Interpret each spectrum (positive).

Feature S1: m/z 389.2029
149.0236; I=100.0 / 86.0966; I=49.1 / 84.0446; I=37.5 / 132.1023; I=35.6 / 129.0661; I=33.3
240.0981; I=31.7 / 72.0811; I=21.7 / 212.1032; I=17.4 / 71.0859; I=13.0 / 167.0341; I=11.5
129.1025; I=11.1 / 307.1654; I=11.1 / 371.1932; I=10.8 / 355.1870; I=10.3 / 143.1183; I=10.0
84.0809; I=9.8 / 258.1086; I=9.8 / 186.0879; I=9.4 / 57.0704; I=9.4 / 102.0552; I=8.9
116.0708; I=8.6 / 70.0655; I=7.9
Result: Ion C16H29N4O7+, likely [M+H]+ of C16H28N4O7; structure open. Estimated probability 0.89. Elutes at 57 s.
Fragment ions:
57.0704: C4H9+
70.0655: C4H8N+
71.0859: C5H11+
72.0811: C4H10N+
84.0446: C4H6NO+
84.0809: C5H10N+
86.0966: C5H12N+
102.0552: C4H8NO2+
116.0708: C5H10NO2+
129.0661: C5H9N2O2+
129.1025: C6H13N2O+
132.1023: C6H14NO2+
143.1183: C7H15N2O+
149.0236: C8H5O3+
167.0341: C8H7O4+
186.0879: C7H12N3O3+
212.1032: C9H14N3O3+ (loss of C7H15NO4)
240.0981: C10H14N3O4+ (loss of C6H15NO3)
258.1086: C10H16N3O5+ (loss of C6H13NO2)
371.1932: C16H27N4O6+ (loss of H2O)

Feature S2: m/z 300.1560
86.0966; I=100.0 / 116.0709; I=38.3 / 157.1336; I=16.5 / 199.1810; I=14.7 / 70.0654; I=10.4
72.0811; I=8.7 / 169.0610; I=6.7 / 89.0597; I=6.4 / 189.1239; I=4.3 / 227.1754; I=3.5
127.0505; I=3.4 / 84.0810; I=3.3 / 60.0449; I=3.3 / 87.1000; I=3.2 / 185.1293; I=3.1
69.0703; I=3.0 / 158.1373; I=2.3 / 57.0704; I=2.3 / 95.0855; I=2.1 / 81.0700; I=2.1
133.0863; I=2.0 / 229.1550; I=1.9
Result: Formula candidates: C13H22N3O5+ 0.68. The first would be C13H21N3O5 as [M+H]+. If C13H22N3O5+: main product ions: 189.1239 C8H17N2O3+, 169.0610 C7H9N2O3+, 157.1336 C8H17N2O+, 116.0709 C5H10NO2+, 89.0597 C4H9O2+, 86.0966 C5H12N+, 72.0811 C4H10N+, 70.0654 C4H8N+. Elutes at 78 s.

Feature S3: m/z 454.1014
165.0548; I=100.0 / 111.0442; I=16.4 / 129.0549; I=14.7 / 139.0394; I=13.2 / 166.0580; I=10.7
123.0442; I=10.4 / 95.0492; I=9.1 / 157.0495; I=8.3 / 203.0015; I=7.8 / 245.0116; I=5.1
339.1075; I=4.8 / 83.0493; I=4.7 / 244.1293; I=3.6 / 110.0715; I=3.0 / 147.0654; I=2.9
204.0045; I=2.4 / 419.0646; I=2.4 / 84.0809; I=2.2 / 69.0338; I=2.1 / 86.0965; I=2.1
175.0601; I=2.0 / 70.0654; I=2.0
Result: Formula candidates: C19H21ClN3O8+ 0.44. Fragments with one fitting formula: 139.0394 C7H7O3+, 129.0549 C6H9O3+, 123.0442 C7H7O2+, 111.0442 C6H7O2+, 95.0492 C6H7O+. Elutes at 48 s.

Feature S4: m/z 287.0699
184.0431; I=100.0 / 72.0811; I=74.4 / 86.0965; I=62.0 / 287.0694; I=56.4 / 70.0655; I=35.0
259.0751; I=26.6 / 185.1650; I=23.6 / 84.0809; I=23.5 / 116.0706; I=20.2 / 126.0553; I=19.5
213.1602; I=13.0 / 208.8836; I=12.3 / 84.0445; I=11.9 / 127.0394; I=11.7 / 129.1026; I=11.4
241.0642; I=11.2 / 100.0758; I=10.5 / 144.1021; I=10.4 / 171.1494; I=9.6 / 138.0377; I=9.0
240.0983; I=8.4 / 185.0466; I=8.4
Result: Ion formula probably C11H15N2O5S+. Estimated probability 0.74. Elutes at 44 s.
Fragment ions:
70.0655: C4H8N+
72.0811: C4H10N+
84.0445: C4H6NO+
84.0809: C5H10N+
86.0965: C5H12N+
100.0758: C5H10NO+ (loss of C6H5NO4S)
116.0706: C5H10NO2+ (loss of C6H5NO3S)
126.0553: C6H8NO2+ (loss of C5H7NO3S)
127.0394: C6H7O3+ (loss of C5H8N2O2S)
138.0377: C7H8NS+ (loss of C4H7NO5)
184.0431: C8H10NO2S+ (loss of C3H5NO3)
241.0642: C10H13N2O3S+ (loss of CH2O2)
259.0751: C10H15N2O4S+ (loss of CO)
287.0694: C11H15N2O5S+ precursor

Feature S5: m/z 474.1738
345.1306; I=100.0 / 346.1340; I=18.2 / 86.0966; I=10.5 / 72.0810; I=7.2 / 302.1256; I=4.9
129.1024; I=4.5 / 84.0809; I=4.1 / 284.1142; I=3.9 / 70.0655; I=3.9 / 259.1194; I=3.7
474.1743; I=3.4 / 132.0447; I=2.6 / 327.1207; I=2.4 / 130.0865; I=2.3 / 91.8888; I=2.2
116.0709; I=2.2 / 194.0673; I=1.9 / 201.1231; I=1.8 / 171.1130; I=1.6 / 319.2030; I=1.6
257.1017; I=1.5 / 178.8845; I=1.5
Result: [M+H]+ of C20H23N7O7; best candidate, uncertain: Folinic acid, Nc1nc(=O)c2c([nH]1)NCC(CNc1ccc(C(=O)NC(CCC(=O)O)C(=O)O)cc1)N2C=O. Estimated probability 0.58. Elutes at 69 s.
Fragment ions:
72.0810: C4H10N+
84.0809: C5H10N+
86.0966: C5H12N+
129.1024: C6H13N2O+
302.1256: C14H16N5O3+ (loss of C6H8N2O4)
345.1306: C15H17N6O4+ (loss of C5H7NO3)
474.1743: C20H24N7O7+ precursor
Candidates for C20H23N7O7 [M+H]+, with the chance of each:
Folinic acid, Nc1nc(=O)c2c([nH]1)NCC(CNc1ccc(C(=O)NC(CCC(=O)O)C(=O)O)cc1)N2C=O 0.58
CN1C(=O)c2nc(N)nc(=O)n2CC1CNc1ccc(C(=O)NC(CCC(=O)O)C(=O)O)cc1 0.09
Nc1nc(O)c2c(n1)NC(CNc1ccc(C(=O)NC(CCC(=O)O)C(=O)O)cc1)CN2C=O 0.08
10-Formyltetrahydrofolate, Nc1nc2c(c(=O)[nH]1)NC(CN(C=O)c1ccc(C(=O)NC(CCC(=O)O)C(=O)O)cc1)CN2 0.07
other 0.18

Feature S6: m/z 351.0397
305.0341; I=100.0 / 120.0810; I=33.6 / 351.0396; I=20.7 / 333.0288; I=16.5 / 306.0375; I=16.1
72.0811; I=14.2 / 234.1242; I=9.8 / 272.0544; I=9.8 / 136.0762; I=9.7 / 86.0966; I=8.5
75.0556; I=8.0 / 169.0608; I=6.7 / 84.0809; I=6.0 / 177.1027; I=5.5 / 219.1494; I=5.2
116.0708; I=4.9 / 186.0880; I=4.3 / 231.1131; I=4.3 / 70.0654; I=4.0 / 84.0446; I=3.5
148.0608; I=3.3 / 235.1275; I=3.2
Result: Formula candidates: C13H11N4O6S+ 0.48. Neutral losses: H2O to 333.0288, CH2O2 to 305.0341. Fragments with one fitting formula: 169.0608 C7H9N2O3+, 136.0762 C8H10NO+, 120.0810 C8H10N+, 86.0966 C5H12N+, 84.0809 C5H10N+, 75.0556 C2H7N2O+, 72.0811 C4H10N+. Elutes at 59 s.

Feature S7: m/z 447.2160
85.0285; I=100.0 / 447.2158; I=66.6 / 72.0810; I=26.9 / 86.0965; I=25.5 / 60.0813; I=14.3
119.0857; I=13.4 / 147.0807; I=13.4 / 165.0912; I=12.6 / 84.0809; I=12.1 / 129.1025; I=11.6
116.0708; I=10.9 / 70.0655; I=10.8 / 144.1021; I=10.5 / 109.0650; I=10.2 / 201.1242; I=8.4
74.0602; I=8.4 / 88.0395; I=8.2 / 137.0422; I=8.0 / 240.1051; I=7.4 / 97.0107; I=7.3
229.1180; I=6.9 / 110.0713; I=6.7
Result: Formula candidates: C20H35N2O7S+ 0.63. The first would be C20H34N2O7S as [M+H]+. If C20H35N2O7S+: peaks explained: 240.1051 C12H18NO2S+, 229.1180 C10H17N2O4+, 201.1242 C9H17N2O3+, 165.0912 C10H13O2+, 147.0807 C10H11O+, 144.1021 C7H14NO2+, 137.0422 C8H9S+, 129.1025 C6H13N2O+, 119.0857 C9H11+, 116.0708 C5H10NO2+, 109.0650 C7H9O+, 97.0107 C5H5S+, 88.0395 C3H6NO2+, 86.0965 C5H12N+, 85.0285 C4H5O2+, 84.0809 C5H10N+, 74.0602 C3H8NO+, 72.0810 C4H10N+, 70.0655 C4H8N+, 60.0813 C3H10N+. Elutes at 70 s.

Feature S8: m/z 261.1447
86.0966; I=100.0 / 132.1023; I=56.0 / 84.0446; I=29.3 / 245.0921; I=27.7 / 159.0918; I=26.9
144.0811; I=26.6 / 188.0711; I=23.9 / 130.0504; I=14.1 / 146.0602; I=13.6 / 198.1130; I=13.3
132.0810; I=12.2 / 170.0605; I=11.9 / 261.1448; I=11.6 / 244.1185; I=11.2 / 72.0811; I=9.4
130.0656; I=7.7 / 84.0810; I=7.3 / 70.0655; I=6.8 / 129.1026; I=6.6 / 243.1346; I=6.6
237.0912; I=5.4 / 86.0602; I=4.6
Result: [M+H]+ of C11H20N2O5; a weak lead is gamma-Glutamylleucine, CC(C)CC(NC(=O)CCC(N)C(=O)O)C(=O)O or something close to it. Likely class: Carboxylic acids and derivatives. Estimated probability 0.51. Elutes at 68 s.
Fragment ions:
70.0655: C4H8N+ (loss of C7H13NO5)
72.0811: C4H10N+ (loss of C7H11NO5)
84.0446: C4H6NO+ (loss of C7H15NO4)
84.0810: C5H10N+ (loss of C6H11NO5)
86.0602: C4H8NO+ (loss of C7H13NO4)
86.0966: C5H12N+ (loss of C6H9NO5)
129.1026: C6H13N2O+ (loss of C5H8O4)
130.0504: C5H8NO3+ (loss of C6H13NO2)
130.0656: C9H8N+ (loss of C2H13NO5)
132.0810: C9H10N+ (loss of C2H11NO5)
132.1023: C6H14NO2+ (loss of C5H7NO3)
144.0811: C10H10N+ (loss of CH11NO5)
146.0602: C9H8NO+ (loss of C2H13NO4)
159.0918: C10H11N2+ (loss of CH10O5)
198.1130: C10H16NO3+ (loss of CH5NO2)
243.1346: C11H19N2O4+ (loss of H2O)
244.1185: C11H18NO5+ (loss of NH3)
261.1448: C11H21N2O5+ precursor
Candidates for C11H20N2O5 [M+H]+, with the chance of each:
gamma-Glutamylleucine, CC(C)CC(NC(=O)CCC(N)C(=O)O)C(=O)O 0.51
gamma-Glu-Ile, CCC(C)C(NC(=O)CCC(N)C(=O)O)C(=O)O 0.05
other 0.44

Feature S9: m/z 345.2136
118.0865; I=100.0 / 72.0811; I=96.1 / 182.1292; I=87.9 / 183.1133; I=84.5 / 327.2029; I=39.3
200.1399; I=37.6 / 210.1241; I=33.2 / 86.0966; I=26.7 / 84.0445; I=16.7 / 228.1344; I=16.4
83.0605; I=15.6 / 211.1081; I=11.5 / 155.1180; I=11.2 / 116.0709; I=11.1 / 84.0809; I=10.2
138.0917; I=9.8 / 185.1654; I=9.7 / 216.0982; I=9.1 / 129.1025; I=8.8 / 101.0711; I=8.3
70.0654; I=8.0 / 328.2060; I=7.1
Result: [M+H]+ of C15H28N4O5; a weak lead is Gln-Val-Val, CC(C)C(NC(=O)C(NC(=O)C(N)CCC(N)=O)C(C)C)C(=O)O or something close to it. Estimated probability 0.51. Elutes at 43 s.
Fragment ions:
70.0654: C4H8N+
72.0811: C4H10N+
83.0605: C4H7N2+
84.0445: C4H6NO+
84.0809: C5H10N+
86.0966: C5H12N+
101.0711: C4H9N2O+
116.0709: C5H10NO2+
118.0865: C5H12NO2+
129.1025: C6H13N2O+
138.0917: C8H12NO+
155.1180: C8H15N2O+ (loss of C7H14N2O4)
182.1292: C9H16N3O+ (loss of C6H13NO4)
183.1133: C9H15N2O2+ (loss of C6H14N2O3)
185.1654: C10H21N2O+ (loss of C5H8N2O4)
200.1399: C9H18N3O2+ (loss of C6H11NO3)
210.1241: C10H16N3O2+ (loss of C5H13NO3)
211.1081: C10H15N2O3+ (loss of C5H14N2O2)
216.0982: C8H14N3O4+ (loss of C7H15NO)
228.1344: C10H18N3O3+ (loss of C5H11NO2)
327.2029: C15H27N4O4+ (loss of H2O)
Candidates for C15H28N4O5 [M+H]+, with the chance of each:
Gln-Val-Val, CC(C)C(NC(=O)C(NC(=O)C(N)CCC(N)=O)C(C)C)C(=O)O 0.39
other 0.61

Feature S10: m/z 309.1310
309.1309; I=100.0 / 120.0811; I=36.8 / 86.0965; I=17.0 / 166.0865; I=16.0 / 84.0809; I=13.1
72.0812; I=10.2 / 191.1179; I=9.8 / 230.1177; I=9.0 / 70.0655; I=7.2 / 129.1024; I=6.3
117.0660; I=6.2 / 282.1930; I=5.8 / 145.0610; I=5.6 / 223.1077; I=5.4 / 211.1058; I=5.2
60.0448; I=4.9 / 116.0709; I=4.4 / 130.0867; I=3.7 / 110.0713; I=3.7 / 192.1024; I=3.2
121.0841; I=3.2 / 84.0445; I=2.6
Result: Formula candidates: C12H17N6O4+ 0.39. Fragments with one fitting formula: 145.0610 C5H9N2O3+, 130.0867 C6H12NO2+, 129.1024 C6H13N2O+, 120.0811 C8H10N+, 117.0660 C4H9N2O2+, 116.0709 C5H10NO2+, 110.0713 C5H8N3+, 86.0965 C5H12N+, 84.0809 C5H10N+, 84.0445 C4H6NO+, 72.0812 C4H10N+, 70.0655 C4H8N+, 60.0448 C2H6NO+. Elutes at 69 s.

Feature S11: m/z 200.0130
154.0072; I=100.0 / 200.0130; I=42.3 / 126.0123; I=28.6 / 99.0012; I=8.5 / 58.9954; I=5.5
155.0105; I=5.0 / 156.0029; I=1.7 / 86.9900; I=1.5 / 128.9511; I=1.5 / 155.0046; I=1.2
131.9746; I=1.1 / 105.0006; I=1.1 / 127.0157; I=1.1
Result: Reads as iron adduct ion (FeC7H12O3+). Estimated probability 0.53. Elutes at 83 s.

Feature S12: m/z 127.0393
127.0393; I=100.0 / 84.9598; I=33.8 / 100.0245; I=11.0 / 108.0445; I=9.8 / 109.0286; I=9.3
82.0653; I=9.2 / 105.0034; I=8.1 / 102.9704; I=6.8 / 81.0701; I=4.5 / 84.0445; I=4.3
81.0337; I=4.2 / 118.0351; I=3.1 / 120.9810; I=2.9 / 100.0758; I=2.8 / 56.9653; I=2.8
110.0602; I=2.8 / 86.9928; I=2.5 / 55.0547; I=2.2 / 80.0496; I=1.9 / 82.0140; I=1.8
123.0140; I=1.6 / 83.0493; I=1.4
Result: The ion is C6H7O3+. Elutes at 49 s.

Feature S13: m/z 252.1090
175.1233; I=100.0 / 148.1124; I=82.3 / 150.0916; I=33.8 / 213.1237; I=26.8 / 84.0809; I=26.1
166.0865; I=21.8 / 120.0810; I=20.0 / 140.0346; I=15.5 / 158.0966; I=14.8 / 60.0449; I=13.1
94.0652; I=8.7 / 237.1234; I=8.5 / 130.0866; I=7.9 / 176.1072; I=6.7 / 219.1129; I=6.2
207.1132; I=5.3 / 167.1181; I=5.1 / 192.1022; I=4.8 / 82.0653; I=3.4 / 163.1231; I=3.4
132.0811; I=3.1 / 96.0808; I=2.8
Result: Fragments with one fitting formula: 158.0966 C11H12N+, 150.0916 C9H12NO+, 148.1124 C10H14N+, 130.0866 C6H12NO2+, 120.0810 C8H10N+, 94.0652 C6H8N+, 84.0809 C5H10N+, 60.0449 C2H6NO+. Elutes at 50 s.

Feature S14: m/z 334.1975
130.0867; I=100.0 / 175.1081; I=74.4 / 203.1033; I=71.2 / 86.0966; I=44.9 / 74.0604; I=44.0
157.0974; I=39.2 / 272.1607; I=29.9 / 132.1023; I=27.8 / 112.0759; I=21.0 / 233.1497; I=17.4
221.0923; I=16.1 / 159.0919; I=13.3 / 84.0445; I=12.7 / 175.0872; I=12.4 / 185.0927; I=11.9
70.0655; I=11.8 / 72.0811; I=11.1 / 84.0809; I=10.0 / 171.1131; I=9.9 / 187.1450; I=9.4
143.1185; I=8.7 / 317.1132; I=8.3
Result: [M+H]+ of C14H27N3O6; a weak lead is Thr-Thr-Leu, CC(C)CC(NC(=O)C(NC(=O)C(N)C(C)O)C(C)O)C(=O)O or something close to it. Estimated probability 0.51. Elutes at 62 s.
Fragment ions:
70.0655: C4H8N+
72.0811: C4H10N+
74.0604: C3H8NO+
84.0445: C4H6NO+
84.0809: C5H10N+
86.0966: C5H12N+
112.0759: C6H10NO+
130.0867: C6H12NO2+
132.1023: C6H14NO2+
143.1185: C7H15N2O+ (loss of C7H13NO5)
157.0974: C7H13N2O2+ (loss of C7H15NO4)
159.0919: C10H11N2+ (loss of C4H17NO6)
171.1131: C8H15N2O2+ (loss of C6H13NO4)
175.0872: C10H11N2O+ (loss of C4H17NO5)
175.1081: C7H15N2O3+ (loss of C7H13NO3)
185.0927: C8H13N2O3+ (loss of C6H15NO3)
187.1450: C9H19N2O2+ (loss of C5H9NO4)
203.1033: C8H15N2O4+ (loss of C6H13NO2)
221.0923: C11H13N2O3+ (loss of C3H15NO3)
233.1497: C10H21N2O4+ (loss of C4H7NO2)
272.1607: C12H22N3O4+ (loss of C2H6O2)
Candidates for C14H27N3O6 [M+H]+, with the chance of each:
Thr-Thr-Leu, CC(C)CC(NC(=O)C(NC(=O)C(N)C(C)O)C(C)O)C(=O)O 0.19
Thr-Thr-Ile, CCC(C)C(NC(=O)C(NC(=O)C(N)C(C)O)C(C)O)C(=O)O 0.07
other 0.74

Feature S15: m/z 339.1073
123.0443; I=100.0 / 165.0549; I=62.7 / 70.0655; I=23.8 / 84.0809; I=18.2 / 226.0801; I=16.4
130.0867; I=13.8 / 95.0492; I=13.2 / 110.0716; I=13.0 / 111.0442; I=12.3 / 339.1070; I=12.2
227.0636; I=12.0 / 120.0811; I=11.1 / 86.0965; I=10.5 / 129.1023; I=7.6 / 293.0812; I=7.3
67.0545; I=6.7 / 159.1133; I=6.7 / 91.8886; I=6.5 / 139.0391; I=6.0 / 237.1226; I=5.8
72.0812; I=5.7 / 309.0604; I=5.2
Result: Fragments with one fitting formula: 159.1133 C7H15N2O2+, 139.0391 C7H7O3+, 130.0867 C6H12NO2+, 129.1023 C6H13N2O+, 123.0443 C7H7O2+, 120.0811 C8H10N+, 111.0442 C6H7O2+, 110.0716 C5H8N3+, 95.0492 C6H7O+, 86.0965 C5H12N+, 84.0809 C5H10N+, 72.0812 C4H10N+, 70.0655 C4H8N+, 67.0545 C5H7+. Elutes at 52 s.

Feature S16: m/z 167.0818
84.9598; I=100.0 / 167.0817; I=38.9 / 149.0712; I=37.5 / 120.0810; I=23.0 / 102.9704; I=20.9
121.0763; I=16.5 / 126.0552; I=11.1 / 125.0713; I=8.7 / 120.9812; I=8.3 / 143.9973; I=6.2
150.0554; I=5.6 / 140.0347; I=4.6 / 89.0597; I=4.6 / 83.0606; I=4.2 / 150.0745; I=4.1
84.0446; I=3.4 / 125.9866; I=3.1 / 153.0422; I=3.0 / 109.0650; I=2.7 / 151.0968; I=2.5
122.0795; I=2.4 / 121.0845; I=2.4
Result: Ion formula probably C8H11N2O2+. Elutes at 88 s.

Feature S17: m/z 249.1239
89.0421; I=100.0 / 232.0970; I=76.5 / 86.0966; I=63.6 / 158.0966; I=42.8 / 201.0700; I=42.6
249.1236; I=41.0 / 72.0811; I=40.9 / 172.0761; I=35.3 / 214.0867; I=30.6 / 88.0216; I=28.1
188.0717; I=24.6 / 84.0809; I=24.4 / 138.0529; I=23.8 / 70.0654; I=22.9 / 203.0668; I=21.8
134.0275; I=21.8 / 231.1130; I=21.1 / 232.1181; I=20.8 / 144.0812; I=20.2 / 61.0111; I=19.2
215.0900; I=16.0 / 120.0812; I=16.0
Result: Ion formula probably C13H17N2O3+. This scan alone may not settle the call. Estimated probability 0.86. Elutes at 76 s.
Fragment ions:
70.0654: C4H8N+ (loss of C9H9NO3)
72.0811: C4H10N+ (loss of C9H7NO3)
84.0809: C5H10N+ (loss of C8H7NO3)
86.0966: C5H12N+ (loss of C8H5NO3)
120.0812: C8H10N+ (loss of C5H7NO3)
144.0812: C10H10N+ (loss of C3H7NO3)
158.0966: C11H12N+ (loss of C2H5NO3)
172.0761: C11H10NO+ (loss of C2H7NO2)
188.0717: C11H10NO2+ (loss of C2H7NO)
214.0867: C13H12NO2+ (loss of H2O + NH3)
231.1130: C13H15N2O2+ (loss of H2O)
232.0970: C13H14NO3+ (loss of NH3)
249.1236: C13H17N2O3+ precursor

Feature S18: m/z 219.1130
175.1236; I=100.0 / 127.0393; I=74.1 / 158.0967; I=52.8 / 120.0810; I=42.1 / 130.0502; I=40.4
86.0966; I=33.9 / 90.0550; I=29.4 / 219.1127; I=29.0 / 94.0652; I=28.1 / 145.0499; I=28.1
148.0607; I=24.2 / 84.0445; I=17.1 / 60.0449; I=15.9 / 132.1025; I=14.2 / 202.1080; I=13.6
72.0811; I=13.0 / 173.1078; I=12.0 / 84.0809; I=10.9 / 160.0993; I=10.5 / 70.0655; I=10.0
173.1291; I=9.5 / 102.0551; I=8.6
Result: Ion C12H15N2O2+, likely [M+H]+ of C12H14N2O2; structure open. Estimated probability 0.83. Elutes at 47 s.
Fragment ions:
60.0449: C2H6NO+ (loss of C10H9NO)
70.0655: C4H8N+ (loss of C8H7NO2)
72.0811: C4H10N+ (loss of C8H5NO2)
84.0445: C4H6NO+ (loss of C8H9NO)
84.0809: C5H10N+ (loss of C7H5NO2)
90.0550: C3H8NO2+ (loss of C9H7N)
94.0652: C6H8N+ (loss of C6H7NO2)
102.0551: C4H8NO2+ (loss of C8H7N)
120.0810: C8H10N+ (loss of C4H5NO2)
158.0967: C11H12N+ (loss of CH3NO2)
173.1078: C11H13N2+ (loss of CH2O2)
175.1236: C11H15N2+ (loss of CO2)
219.1127: C12H15N2O2+ precursor

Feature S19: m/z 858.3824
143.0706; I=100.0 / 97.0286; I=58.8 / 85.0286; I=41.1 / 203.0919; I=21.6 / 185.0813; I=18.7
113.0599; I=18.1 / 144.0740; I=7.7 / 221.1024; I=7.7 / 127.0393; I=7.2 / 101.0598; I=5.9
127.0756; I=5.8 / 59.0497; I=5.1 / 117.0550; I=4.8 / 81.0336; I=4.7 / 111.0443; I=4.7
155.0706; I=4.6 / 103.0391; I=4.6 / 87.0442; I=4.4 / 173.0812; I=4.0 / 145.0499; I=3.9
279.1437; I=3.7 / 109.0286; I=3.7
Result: Ion formula probably C33H64NO24+. Estimated probability 0.58. Elutes at 58 s.
Fragment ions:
59.0497: C3H7O+
81.0336: C5H5O+
85.0286: C4H5O2+
87.0442: C4H7O2+
97.0286: C5H5O2+
101.0598: C5H9O2+
103.0391: C4H7O3+
111.0443: C6H7O2+
113.0599: C6H9O2+
117.0550: C5H9O3+
127.0393: C6H7O3+
127.0756: C7H11O2+
143.0706: C7H11O3+
155.0706: C8H11O3+
173.0812: C8H13O4+
185.0813: C9H13O4+
203.0919: C9H15O5+
221.1024: C9H17O6+

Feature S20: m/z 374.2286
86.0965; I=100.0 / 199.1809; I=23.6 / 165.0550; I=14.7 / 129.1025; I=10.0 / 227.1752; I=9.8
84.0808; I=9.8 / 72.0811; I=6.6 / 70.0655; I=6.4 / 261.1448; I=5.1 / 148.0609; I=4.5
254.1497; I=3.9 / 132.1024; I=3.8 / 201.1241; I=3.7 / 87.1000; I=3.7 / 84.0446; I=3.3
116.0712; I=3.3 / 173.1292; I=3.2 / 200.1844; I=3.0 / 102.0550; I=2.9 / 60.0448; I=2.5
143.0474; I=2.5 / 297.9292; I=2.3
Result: [M+H]+ of C17H31N3O6; a weak lead is Ile-Ile-Glu, CCC(C)C(N)C(=O)NC(C(=O)NC(CCC(=O)O)C(=O)O)C(C)CC or something close to it. Estimated probability 0.51. Elutes at 91 s.
Fragment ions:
70.0655: C4H8N+
72.0811: C4H10N+
84.0808: C5H10N+
86.0965: C5H12N+
129.1025: C6H13N2O+
148.0609: C5H10NO4+
165.0550: C9H9O3+
199.1809: C11H23N2O+ (loss of C6H9NO5)
227.1752: C12H23N2O2+ (loss of C5H9NO4)
261.1448: C11H21N2O5+ (loss of C6H11NO)
Candidates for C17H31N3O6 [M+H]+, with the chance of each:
Ile-Ile-Glu, CCC(C)C(N)C(=O)NC(C(=O)NC(CCC(=O)O)C(=O)O)C(C)CC 0.16
Leu-Leu-Glu, CC(C)CC(N)C(=O)NC(CC(C)C)C(=O)NC(CCC(=O)O)C(=O)O 0.10
Ile-Leu-Glu, CCC(C)C(N)C(=O)NC(CC(C)C)C(=O)NC(CCC(=O)O)C(=O)O 0.07
Leu-Ile-Glu, CCC(C)C(NC(=O)C(N)CC(C)C)C(=O)NC(CCC(=O)O)C(=O)O 0.05
other 0.62

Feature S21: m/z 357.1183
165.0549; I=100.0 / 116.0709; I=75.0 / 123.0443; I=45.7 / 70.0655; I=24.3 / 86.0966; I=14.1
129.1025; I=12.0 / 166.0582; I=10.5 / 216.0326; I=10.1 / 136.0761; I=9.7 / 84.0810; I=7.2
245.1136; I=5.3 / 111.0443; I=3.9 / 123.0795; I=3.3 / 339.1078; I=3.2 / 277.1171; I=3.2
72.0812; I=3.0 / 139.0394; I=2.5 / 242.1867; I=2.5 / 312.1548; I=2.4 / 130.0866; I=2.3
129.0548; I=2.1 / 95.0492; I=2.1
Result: Fragments with one fitting formula: 136.0761 C8H10NO+, 129.1025 C6H13N2O+, 123.0443 C7H7O2+, 116.0709 C5H10NO2+, 86.0966 C5H12N+, 84.0810 C5H10N+, 70.0655 C4H8N+. Elutes at 57 s.

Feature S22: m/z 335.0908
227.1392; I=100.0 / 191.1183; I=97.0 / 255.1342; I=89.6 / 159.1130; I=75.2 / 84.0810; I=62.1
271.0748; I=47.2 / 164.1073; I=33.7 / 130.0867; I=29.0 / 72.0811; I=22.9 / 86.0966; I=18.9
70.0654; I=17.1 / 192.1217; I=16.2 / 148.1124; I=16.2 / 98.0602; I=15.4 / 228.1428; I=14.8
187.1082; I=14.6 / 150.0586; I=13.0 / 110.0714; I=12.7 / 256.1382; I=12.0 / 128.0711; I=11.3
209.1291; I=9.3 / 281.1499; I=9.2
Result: Ion C12H19N2O7S+, likely [M+H]+ of C12H18N2O7S; structure open. Estimated probability 0.74. Elutes at 52 s.
Fragment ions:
70.0654: C4H8N+
72.0811: C4H10N+
84.0810: C5H10N+
86.0966: C5H12N+
98.0602: C5H8NO+
128.0711: C6H10NO2+
130.0867: C6H12NO2+
148.1124: C10H14N+ (loss of C2H5NO7S)
150.0586: C5H12NO2S+ (loss of C7H7NO5)
159.1130: C7H15N2O2+ (loss of C5H4O5S)
164.1073: C10H14NO+ (loss of C2H5NO6S)
187.1082: C8H15N2O3+ (loss of C4H4O4S)
191.1183: C11H15N2O+ (loss of CH4O6S)
209.1291: C11H17N2O2+ (loss of CH2O5S)
227.1392: C11H19N2O3+ (loss of CO4S)
255.1342: C12H19N2O4+ (loss of SO3)
271.0748: C11H15N2O4S+ (loss of CH2O2 + H2O)

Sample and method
Organism or sample type: Homo sapiens
Instrument: Q Exactive
Preparation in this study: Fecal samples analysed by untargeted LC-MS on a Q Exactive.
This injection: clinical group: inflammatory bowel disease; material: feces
Study: IBD Stool Samples Metabolomics
Repository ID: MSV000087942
